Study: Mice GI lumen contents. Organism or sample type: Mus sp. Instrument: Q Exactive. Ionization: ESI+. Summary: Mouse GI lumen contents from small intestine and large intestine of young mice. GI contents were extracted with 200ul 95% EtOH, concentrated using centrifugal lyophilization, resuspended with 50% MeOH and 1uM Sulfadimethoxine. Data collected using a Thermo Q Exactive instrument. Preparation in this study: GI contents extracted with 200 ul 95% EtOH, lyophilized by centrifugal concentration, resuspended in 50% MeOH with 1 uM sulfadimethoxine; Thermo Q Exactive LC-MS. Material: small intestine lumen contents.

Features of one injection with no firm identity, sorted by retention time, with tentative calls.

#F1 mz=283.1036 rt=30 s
151.062:100[C6H7N4O+] 137.046:23[C5H5N4O+] 152.057:21 150.078:9 120.081:7[C8H10N+] 152.065:6 110.071:5[C5H8N3+] 74.060:4[C3H8NO+] 70.065:4[C4H8N+] 121.084:3
Annotation?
Likely formula C11H14N4O5 ([M+H]+, ion C11H15N4O5+). Estimated probability 0.85.
Possible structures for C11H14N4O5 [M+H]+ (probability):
6-O-methylinosine, COc1ncnc2c1ncn2C1OC(CO)C(O)C1O 7%
1-Methylinosine, Cn1cnc2c(ncn2C2OC(CO)C(O)C2O)c1=O 6%
not listed 87%

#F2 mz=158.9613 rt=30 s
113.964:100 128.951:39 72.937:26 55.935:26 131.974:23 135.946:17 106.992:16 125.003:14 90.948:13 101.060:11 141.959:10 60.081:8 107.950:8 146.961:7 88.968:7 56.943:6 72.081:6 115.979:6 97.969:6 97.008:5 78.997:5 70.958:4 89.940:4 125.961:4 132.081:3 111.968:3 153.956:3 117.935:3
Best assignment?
Likely inorganic or metal-containing ion. Estimated probability 0.80.

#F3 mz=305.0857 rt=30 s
86.096:100[C5H12N+] 70.065:56[C4H8N+] 173.043:52[C6H6N4NaO+] 174.039:42[C4H6N4O4+•] 157.133:41 127.087:35[C6H11N2O+] 159.028:32[C5H4N4NaO+] 173.092:26[C7H13N2O3+] 175.002:23 238.016:18 266.011:18 185.129:17 120.081:15[C8H10N+] 175.119:14 169.954:13 143.118:12 176.016:12 155.082:12[C7H11N2O2+] 286.175:10 120.066:10[C4H10NO3+] 72.081:9[C4H10N+] 305.087:9[precursor] 130.050:8[C5H8NO3+] 84.081:8[C5H10N+] 173.129:7 87.100:7 215.139:6 104.053:6
Identity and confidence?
Likely formula C11H14N4O5 ([M+Na]+, ion C11H14N4NaO5+). A better scan would help confirm this. Estimated probability 0.82.

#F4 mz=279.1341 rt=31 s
70.065:100[C4H8N+] 279.134:15[precursor] 150.058:11 133.032:8 104.053:8 158.060:7[C10H8NO+] 120.081:6[C8H10N+] 221.018:6 84.044:6[C4H6NO+] 104.107:5[C5H14NO+] 71.069:4 86.096:4 56.050:3 130.050:3
Identity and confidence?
[M+H]+ of C14H18N2O4; probably prolyltyrosine, O=C(O)C(Cc1ccc(O)cc1)NC(=O)C1CCCN1 or a near isomer. Likely class: Carboxylic acids and derivatives. Estimated probability 0.74.
Possible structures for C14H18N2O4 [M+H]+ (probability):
prolyltyrosine, O=C(O)C(Cc1ccc(O)cc1)NC(=O)C1CCCN1 74%
not listed 26%

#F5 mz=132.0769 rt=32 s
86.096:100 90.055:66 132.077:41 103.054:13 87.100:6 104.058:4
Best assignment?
Composition C4H10N3O2+; not identified further. Some main peaks are unassigned, so the spectrum may be mixed.

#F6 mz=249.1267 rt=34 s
72.081:100[C4H10N+] 222.044:37 150.059:27[C5H12NO2S+] 137.046:10 136.062:9 86.096:8[C5H12N+] 204.033:7 85.028:7[C4H5O2+] 249.127:6[precursor] 178.054:6[C6H12NO3S+] 56.965:5 55.055:5[C4H7+] 133.032:4[C5H9O2S+] 240.054:4 176.039:4 73.084:3 104.053:3 231.134:3
Identity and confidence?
[M+H]+ of C10H20N2O3S; a weak lead is met-val, CSCCC(N)C(=O)NC(C(=O)O)C(C)C or something close to it. Likely class: Carboxylic acids and derivatives. A better scan would help confirm this. Estimated probability 0.58.
Possible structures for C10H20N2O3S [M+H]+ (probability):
met-val, CSCCC(N)C(=O)NC(C(=O)O)C(C)C 58%
not listed 42%

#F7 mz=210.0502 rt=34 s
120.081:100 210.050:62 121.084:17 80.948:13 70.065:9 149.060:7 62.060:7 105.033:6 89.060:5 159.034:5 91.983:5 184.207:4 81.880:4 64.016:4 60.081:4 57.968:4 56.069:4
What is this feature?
Fragments with one fitting formula: 89.060 C4H9O2+, 62.060 C2H8NO+.

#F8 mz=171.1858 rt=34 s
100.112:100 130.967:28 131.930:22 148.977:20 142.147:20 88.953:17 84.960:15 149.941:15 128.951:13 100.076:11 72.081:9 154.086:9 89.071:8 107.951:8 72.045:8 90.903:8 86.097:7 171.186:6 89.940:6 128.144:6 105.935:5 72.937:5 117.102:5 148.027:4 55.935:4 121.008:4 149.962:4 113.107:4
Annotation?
Likely formula C10H22N2 ([M+H]+, ion C10H23N2+). Some main peaks are unassigned, so the spectrum may be mixed.

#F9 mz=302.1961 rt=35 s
302.196:100[precursor] 202.108:77[C9H16NO4+] 86.096:40[C5H12N+] 162.076:25[C6H12NO4+] 70.065:22[C4H8N+] 145.050:15[C6H9O4+] 127.087:14 201.123:14 191.102:12 215.139:11 187.144:10 155.081:7 127.050:6 203.111:6 240.134:6 74.060:6[C3H8NO+] 72.081:5[C4H10N+] 84.081:5[C5H10N+] 116.071:4[C5H10NO2+] 85.065:4[C5H9O+] 172.071:4 183.113:4 142.123:3[C8H16NO+] 157.098:3 155.045:3 155.118:3 247.111:3 102.091:3[C5H12NO+]
What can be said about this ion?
Best ion formula, uncertain: C15H28NO5+. Estimated probability 0.61.
Possible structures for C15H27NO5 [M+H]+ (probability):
CC1(C)CC(O)CC(C)(C)N1CCOC(=O)CCC(=O)O 20%
CC1(C)CC(O)CC(C)(C)N1C(CCCC(=O)O)C(=O)O (in silico) 9%
CC1(C)CC(O)CC(C)(C)N1CCOC(=O)CCOC=O 4%
not listed 67%

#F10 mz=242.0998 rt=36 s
242.100:100[precursor] 86.096:18[C5H12N+] 112.037:10[C3H7NNaO2+] 112.051:9 224.089:7[C9H15NNaO4+] 153.052:7[C6H10NaO3+] 132.102:6[C6H14NO2+] 197.129:6 225.159:5 83.060:4 72.081:4[C4H10N+] 84.044:3[C4H6NO+] 110.071:3 70.065:2[C4H8N+] 129.102:2 175.119:2 225.263:2 187.993:1 91.961:1 65.008:1 54.900:1 51.963:1
What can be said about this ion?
[M+Na]+ of C9H17NO5; best candidate, uncertain: pantothenic acid, CC(C)(CO)C(O)C(=O)NCCC(=O)O. A better scan would help confirm this. Estimated probability 0.52.
Possible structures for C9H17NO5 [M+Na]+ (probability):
pantothenic acid, CC(C)(CO)C(O)C(=O)NCCC(=O)O 52%
2-[(2,4-dihydroxy-3,3-dimethylbutanoyl)amino]propanoic acid, CC(NC(=O)C(O)C(C)(C)CO)C(=O)O 4%
not listed 44%

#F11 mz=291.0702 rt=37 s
159.028:100[C5H4N4NaO+] 86.097:24 85.028:16[C4H5O2+] 291.070:10[precursor] 160.031:9 129.054:8[C6H9O3+] 153.055:8[C8H9O3+] 70.065:8[C4H8N+] 60.081:7 231.086:7 173.128:7 72.081:6[C4H10N+] 136.076:5[C8H10NO+] 258.031:5 206.210:5 120.081:4[C8H10N+] 269.795:4 168.107:4
What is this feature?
Likely formula C10H12N4O5 ([M+Na]+, ion C10H12N4NaO5+). Estimated probability 0.71.
Possible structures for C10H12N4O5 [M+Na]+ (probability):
Inosine, O=c1nc[nH]c2c1ncn2C1OC(CO)C(O)C1O 23%
not listed 77%

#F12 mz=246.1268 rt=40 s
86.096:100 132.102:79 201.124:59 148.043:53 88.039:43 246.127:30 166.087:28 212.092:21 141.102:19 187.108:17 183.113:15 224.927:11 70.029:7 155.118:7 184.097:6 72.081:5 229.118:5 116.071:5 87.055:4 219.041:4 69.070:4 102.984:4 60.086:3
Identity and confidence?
Fragments with one fitting formula: 155.118 C8H15N2O+, 141.102 C7H13N2O+, 132.102 C6H14NO2+, 88.039 C3H6NO2+, 86.096 C5H12N+, 72.081 C4H10N+, 70.029 C3H4NO+.

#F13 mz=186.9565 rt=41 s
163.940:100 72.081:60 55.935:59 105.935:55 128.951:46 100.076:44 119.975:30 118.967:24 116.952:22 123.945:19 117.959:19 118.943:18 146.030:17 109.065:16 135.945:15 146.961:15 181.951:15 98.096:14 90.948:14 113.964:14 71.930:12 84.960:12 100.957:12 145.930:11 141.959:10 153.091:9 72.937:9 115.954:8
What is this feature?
Likely inorganic or metal-containing ion. Estimated probability 0.80.

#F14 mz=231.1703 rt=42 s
85.028:100[C4H5O2+] 86.096:22[C5H12N+] 173.081:15 60.081:11[C3H10N+]
What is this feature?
Likely formula C11H22N2O3 ([M+H]+, ion C11H23N2O3+). Likely class: Carboxylic acids and derivatives. Estimated probability 0.92.
Possible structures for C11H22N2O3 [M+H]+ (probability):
H-Ile-Val-OH, CCC(C)C(N)C(=O)NC(C(=O)O)C(C)C 11%
Leucylvaline, CC(C)CC(N)C(=O)NC(C(=O)O)C(C)C 5%
not listed 84%

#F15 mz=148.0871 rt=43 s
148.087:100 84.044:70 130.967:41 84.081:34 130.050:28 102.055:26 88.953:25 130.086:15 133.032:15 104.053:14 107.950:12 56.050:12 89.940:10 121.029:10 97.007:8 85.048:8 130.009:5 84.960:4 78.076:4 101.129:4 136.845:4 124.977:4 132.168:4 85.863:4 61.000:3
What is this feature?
Fragments with one fitting formula: 84.081 C5H10N+.

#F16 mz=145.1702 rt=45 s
100.112:100[C6H14N+] 72.081:36[C4H10N+] 84.960:24 84.081:15 128.019:13 121.966:13 130.050:9 122.019:8 101.115:8 129.139:7[C7H17N2+] 130.086:7 84.044:7 112.112:7 86.096:7[C5H12N+] 85.963:5 103.956:5 100.024:4 81.070:4 118.968:4 86.956:3 100.076:3
What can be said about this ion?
Likely formula C8H20N2 ([M+H]+, ion C8H21N2+). Estimated probability 0.86.

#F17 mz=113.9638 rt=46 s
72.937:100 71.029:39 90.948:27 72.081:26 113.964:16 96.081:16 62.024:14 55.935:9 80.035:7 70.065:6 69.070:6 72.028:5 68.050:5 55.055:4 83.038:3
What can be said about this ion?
Likely iron adduct ion: FeC2H4NO+. Estimated probability 0.97.

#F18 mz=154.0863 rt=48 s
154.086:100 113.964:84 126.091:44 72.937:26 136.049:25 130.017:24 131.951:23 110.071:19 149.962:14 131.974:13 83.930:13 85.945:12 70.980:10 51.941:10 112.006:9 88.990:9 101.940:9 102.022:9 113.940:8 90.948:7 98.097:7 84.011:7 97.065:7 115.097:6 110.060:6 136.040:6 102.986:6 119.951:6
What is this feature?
Composition C8H12NO2+; not identified further. This ion alone may not settle the call. Some main peaks are unassigned, so the spectrum may be mixed.

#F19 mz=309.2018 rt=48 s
126.055:100[C6H8NO2+] 204.087:91 144.066:24[C6H10NO3+] 138.055:16[C7H8NO2+] 186.076:15 84.044:12[C4H6NO+] 168.065:8[C8H10NO3+] 266.176:7 60.045:7[C2H6NO+] 264.144:7[C11H22NO6+] 176.957:6 235.758:6 112.887:6 105.933:5 144.042:5 112.076:5[C6H10NO+] 51.991:5
Identity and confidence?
[M+NH4]+ of C13H25NO6; a weak lead is CCCC(C)OC1OC(CO)C(O)C(O)C1NC(C)=O or something close to it. Likely class: Organooxygen compounds. Estimated probability 0.51.
Possible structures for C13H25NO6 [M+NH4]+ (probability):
CCCC(C)OC1OC(CO)C(O)C(O)C1NC(C)=O 24%
CCCCCOC1OC(CO)C(O)C(O)C1NC(C)=O 17%
CC(=O)NC1C(OCCC(C)C)OC(CO)C(O)C1O 6%
CCC(C)(C)OC1OC(CO)C(O)C(O)C1NC(C)=O 3%
not listed 50%
